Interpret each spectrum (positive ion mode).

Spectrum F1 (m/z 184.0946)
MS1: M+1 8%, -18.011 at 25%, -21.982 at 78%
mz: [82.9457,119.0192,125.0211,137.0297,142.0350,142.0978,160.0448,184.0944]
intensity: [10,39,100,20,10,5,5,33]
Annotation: Likely Carnitine, C[N+](C)(C)CC(O)CC(=O)O (C7H15NO3, [M+Na]+). (p = 0.83). Eluted at 0.2 min.
Chance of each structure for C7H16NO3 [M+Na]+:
- Carnitine, C[N+](C)(C)CC(O)CC(=O)O: 0.83
- none of these: 0.17
Assigned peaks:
- 125.0211 = C4H6NaO3+ (C3H9N lost)
- 184.0944 = precursor

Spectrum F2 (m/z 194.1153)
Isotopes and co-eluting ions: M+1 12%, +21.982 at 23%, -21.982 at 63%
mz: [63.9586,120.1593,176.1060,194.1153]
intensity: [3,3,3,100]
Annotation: Likely formula C9H17NO2 ([M+Na]+, ion C9H17NNaO2+). Eluted at 0.2 min.

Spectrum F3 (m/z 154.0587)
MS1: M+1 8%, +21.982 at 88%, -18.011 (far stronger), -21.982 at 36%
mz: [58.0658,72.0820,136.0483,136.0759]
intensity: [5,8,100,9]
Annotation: Tentative composition C4H9N3NaO2+. Likely class: Carboxylic acids and derivatives. (p = 0.76). Eluted at 0.3 min.
Chance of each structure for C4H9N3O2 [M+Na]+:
- Creatine, CN(CC(=O)O)C(=N)N: 0.39
- 3-(hydrazinylmethylideneamino)propanoic acid, NN=CNCCC(=O)O: 0.05
- 3-amino-N-[(E)-hydroxyiminomethyl]propanamide, NCCC(=O)NC=NO: 0.03
- none of these: 0.53
Assigned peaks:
- 58.0658 = C3H8N+ (CHN2NaO2 lost)
- 136.0483 = C4H7N3NaO+ (H2O lost)

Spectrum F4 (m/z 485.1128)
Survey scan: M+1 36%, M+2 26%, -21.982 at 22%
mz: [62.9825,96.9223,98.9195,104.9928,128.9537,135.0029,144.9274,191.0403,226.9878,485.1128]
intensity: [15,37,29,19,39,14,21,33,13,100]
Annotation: Tentative composition C23H21F3N2NaO3S+. Another ion of the same compound would help confirm this. Eluted at 0.2 min.

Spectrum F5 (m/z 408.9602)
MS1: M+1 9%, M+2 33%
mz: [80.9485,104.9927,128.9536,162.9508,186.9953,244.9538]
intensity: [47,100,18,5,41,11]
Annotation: Likely salt cluster ion: C8H12O8ClNa6+. (p = 0.95). Eluted at 0.2 min.

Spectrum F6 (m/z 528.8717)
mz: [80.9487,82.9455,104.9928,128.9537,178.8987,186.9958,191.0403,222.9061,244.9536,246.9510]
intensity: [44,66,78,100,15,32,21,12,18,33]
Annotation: Likely inorganic or metal-containing ion. (p = 0.80) The spectrum may be mixed. Eluted at 0.2 min.

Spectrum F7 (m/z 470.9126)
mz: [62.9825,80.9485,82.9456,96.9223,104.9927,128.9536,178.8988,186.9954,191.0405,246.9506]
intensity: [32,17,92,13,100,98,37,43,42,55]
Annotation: Likely inorganic or metal-containing ion. (p = 0.80) The spectrum may be mixed. Eluted at 0.2 min.

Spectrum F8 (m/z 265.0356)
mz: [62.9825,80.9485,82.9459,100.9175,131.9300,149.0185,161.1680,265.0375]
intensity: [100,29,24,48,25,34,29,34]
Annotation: Likely inorganic or metal-containing ion. (p = 0.80). Eluted at 0.3 min.

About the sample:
Source: Homo sapiens
Instrument: Thermo Scientific Q Exactive Orbitrap
Clinical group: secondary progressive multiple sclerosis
Material: cerebrospinal fluid
Method: lipidomics positive mode
Time: run-in end (before transplantation)
Treatment: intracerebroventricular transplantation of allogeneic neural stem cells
This injection: time group: REND
Title: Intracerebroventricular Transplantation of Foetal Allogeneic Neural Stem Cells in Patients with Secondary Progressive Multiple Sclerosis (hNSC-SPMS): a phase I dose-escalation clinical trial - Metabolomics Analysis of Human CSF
